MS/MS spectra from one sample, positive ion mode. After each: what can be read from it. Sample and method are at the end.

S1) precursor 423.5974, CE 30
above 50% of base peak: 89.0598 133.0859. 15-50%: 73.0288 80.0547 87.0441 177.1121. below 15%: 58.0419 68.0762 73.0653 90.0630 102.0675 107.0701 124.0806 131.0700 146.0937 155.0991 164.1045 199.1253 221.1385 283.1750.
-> Likely multiply charged ion. This ion alone may not settle the call. Confidence 0.90. The spectrum may be mixed. Eluted at 552 s.

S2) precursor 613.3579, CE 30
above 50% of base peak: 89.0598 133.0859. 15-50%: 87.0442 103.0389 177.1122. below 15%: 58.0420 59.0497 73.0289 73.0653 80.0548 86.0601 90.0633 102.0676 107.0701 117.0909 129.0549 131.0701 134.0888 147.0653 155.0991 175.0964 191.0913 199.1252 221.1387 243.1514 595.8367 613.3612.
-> Candidate ion formulas, none certain: C32H53O11+ (score 0.76, explains 84%). If right, neutral C32H52O11, [M+H]+. Under C32H53O11+: assigned ions: 221.1387 C10H21O5+, 177.1122 C8H17O4+, 147.0653 C6H11O4+, 131.0701 C6H11O3+, 117.0909 C6H13O2+, 103.0389 C4H7O3+, 89.0598 C4H9O2+, 87.0442 C4H7O2+, 73.0653 C4H9O+, 73.0289 C3H5O2+. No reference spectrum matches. The spectrum may be mixed. Eluted at 553 s.

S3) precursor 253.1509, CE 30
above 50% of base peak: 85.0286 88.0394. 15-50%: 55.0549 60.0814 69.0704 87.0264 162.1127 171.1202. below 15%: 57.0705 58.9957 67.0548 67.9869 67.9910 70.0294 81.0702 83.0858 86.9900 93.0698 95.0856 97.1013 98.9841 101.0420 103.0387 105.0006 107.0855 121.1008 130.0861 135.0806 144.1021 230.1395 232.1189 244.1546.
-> Likely multiply charged ion. This ion alone may not settle the call. Confidence 0.90. Eluted at 553 s.

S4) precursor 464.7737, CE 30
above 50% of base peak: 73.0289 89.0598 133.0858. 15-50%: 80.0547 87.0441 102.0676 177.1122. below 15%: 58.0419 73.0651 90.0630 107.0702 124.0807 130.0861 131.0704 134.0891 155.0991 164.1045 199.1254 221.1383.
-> Fragments with one fitting formula: 89.0598 C4H9O2+, 87.0441 C4H7O2+, 73.0289 C3H5O2+. No confident formula. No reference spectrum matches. The spectrum may be mixed. Eluted at 553 s.

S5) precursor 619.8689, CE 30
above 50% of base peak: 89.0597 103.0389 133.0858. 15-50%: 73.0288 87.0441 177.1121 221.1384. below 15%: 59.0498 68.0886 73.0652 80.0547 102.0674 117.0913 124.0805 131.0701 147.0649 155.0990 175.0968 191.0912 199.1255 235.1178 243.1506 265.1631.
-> Fragments with one fitting formula: 131.0701 C6H11O3+, 117.0913 C6H13O2+, 103.0389 C4H7O3+, 89.0597 C4H9O2+, 87.0441 C4H7O2+, 73.0652 C4H9O+, 73.0288 C3H5O2+, 59.0498 C3H7O+. No confident formula. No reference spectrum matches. Eluted at 553 s.

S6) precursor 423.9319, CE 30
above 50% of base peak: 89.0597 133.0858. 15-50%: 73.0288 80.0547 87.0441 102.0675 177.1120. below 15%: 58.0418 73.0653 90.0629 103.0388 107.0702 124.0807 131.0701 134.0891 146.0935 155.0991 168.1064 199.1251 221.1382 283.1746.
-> Fragments with one fitting formula: 103.0388 C4H7O3+, 89.0597 C4H9O2+, 87.0441 C4H7O2+, 73.0653 C4H9O+, 73.0288 C3H5O2+. No confident formula. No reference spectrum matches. The spectrum may be mixed. Eluted at 553 s.

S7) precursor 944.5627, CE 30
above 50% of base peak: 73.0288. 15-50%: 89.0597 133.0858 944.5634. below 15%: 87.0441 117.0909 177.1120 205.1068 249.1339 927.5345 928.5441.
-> Tentative composition C41H86NO22+. Confidence 0.61. Eluted at 554 s.
Peaks:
- 73.0288 C3H5O2+
- 87.0441 C4H7O2+
- 89.0597 C4H9O2+
- 177.1120 C8H17O4+
- 205.1068 C9H17O5+
- 927.5345 C41H83O22+ (loss of NH3)
- 944.5634 C41H86NO22+ (precursor)
Possible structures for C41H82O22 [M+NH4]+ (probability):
- 15% O=C(O)CCOCCOCCOCCOCCOCCOCCOCCOCCOCCOCCOCCOCCOCCOCCOCCOCCOCCOCCOCCO
- 9% O=COCCOCCOCCOCCOCCOCCOCCOCCOCCOCCOCCOCCOCCOCCOCCOCCOCCOCCOCCOCCO (in silico)
- 8% COC(=O)COCCOCCOCCOCCOCCOCCOCCOCCOCCOCCOCCOCCOCCOCCOCCOCCOCCOCCOCCO
- 68% none of these

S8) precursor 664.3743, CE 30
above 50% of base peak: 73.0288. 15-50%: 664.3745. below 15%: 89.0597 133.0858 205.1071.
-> C28H58NO16+; most likely C28H54O16 as [M+NH4]+. No structure assigned. Class: Carboxylic acids and derivatives. Confidence 0.83. Eluted at 554 s.
Peaks:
- 73.0288 C3H5O2+
- 89.0597 C4H9O2+
- 205.1071 C9H17O5+
- 664.3745 C28H58NO16+ (precursor)
Possible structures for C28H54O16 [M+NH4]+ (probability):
- 28% O=C(O)CCOCCOCCOCCOCCOCCOCCOCCOCCOCCOCCOCCOCCC(=O)O
- 6% O=COCCOCCOCCOCCOCCOCCOCCOCCOCCOCCOCCOCCOCCOC=O (in silico)
- 66% none of these

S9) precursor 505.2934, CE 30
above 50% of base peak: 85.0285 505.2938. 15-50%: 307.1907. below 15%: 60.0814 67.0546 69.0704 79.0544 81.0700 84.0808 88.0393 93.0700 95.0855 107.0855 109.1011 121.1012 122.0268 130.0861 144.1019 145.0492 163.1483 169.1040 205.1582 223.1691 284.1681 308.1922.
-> Fragments with one fitting formula: 163.1483 C12H19+, 144.1019 C7H14NO2+, 130.0861 C6H12NO2+, 121.1012 C9H13+, 107.0855 C8H11+, 95.0855 C7H11+, 93.0700 C7H9+, 85.0285 C4H5O2+, 81.0700 C6H9+, 79.0544 C6H7+, 69.0704 C5H9+, 67.0546 C5H7+, 60.0814 C3H10N+. Candidate ion formulas, none certain: C24H45N2O7S+ (score 0.15, explains 100%). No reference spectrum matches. Eluted at 554 s.

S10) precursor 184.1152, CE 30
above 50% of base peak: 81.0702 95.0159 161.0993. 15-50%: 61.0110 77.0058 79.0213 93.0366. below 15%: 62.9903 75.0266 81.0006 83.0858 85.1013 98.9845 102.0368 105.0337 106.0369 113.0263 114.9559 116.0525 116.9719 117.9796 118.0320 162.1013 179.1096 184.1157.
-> Fragments with one fitting formula: 83.0858 C6H11+, 81.0702 C6H9+. No confident formula. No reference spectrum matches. Eluted at 555 s.

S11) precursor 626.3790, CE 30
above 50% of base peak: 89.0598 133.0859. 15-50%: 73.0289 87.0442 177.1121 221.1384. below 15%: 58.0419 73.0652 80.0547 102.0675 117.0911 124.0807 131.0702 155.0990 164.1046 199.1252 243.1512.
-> Fragments with one fitting formula: 89.0598 C4H9O2+, 87.0442 C4H7O2+, 73.0652 C4H9O+, 73.0289 C3H5O2+. No confident formula. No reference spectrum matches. Eluted at 555 s.

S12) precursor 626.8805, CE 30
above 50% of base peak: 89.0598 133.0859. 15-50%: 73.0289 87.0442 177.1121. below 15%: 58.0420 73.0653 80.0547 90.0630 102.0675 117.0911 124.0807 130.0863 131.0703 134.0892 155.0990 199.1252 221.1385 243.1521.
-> Fragments with one fitting formula: 89.0598 C4H9O2+, 87.0442 C4H7O2+, 73.0653 C4H9O+, 73.0289 C3H5O2+. No confident formula. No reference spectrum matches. The spectrum may be mixed. Eluted at 555 s.

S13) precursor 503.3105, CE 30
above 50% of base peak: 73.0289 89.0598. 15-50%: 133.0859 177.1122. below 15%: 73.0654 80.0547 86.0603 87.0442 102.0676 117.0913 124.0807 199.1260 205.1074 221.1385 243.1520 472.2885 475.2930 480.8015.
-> Likely multiply charged ion. This ion alone may not settle the call. Confidence 0.90. Eluted at 556 s.

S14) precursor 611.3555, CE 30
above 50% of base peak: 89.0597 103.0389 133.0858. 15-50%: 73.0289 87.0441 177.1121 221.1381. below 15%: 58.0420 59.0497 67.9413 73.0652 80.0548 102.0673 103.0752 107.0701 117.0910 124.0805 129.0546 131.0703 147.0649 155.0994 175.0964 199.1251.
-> Candidate ion formulas, none certain: C29H56O11P+ (score 0.55, explains 86%); C34H52NaO8+ (score 0.15, explains 82%); C30H56ClO10+ (score 0.09, explains 86%). If right, neutral C29H55O11P, [M+H]+. Under C29H56O11P+: fragments: 221.1381 C10H21O5+, 177.1121 C8H17O4+, 175.0964 C8H15O4+, 131.0703 C6H11O3+, 129.0546 C6H9O3+, 117.0910 C6H13O2+, 103.0389 C4H7O3+, 89.0597 C4H9O2+, 87.0441 C4H7O2+, 73.0652 C4H9O+, 73.0289 C3H5O2+, 59.0497 C3H7O+. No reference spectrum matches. Eluted at 556 s.

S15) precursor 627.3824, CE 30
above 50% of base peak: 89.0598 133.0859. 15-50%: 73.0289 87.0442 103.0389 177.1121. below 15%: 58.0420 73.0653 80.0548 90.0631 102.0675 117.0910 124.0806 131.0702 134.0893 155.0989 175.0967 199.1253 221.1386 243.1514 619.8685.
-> Fragments with one fitting formula: 131.0702 C6H11O3+, 103.0389 C4H7O3+, 89.0598 C4H9O2+, 87.0442 C4H7O2+, 73.0653 C4H9O+, 73.0289 C3H5O2+. No confident formula. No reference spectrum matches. The spectrum may be mixed. Eluted at 556 s.

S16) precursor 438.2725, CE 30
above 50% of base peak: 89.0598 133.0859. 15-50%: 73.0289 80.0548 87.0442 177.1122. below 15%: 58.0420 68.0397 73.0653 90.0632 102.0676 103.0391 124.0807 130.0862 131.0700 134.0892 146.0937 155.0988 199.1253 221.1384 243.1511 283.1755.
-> Likely multiply charged ion. This ion alone may not settle the call. Confidence 0.90. The spectrum may be mixed. Eluted at 558 s.

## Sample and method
MS platform: Thermo Scientific Q Exactive Plus
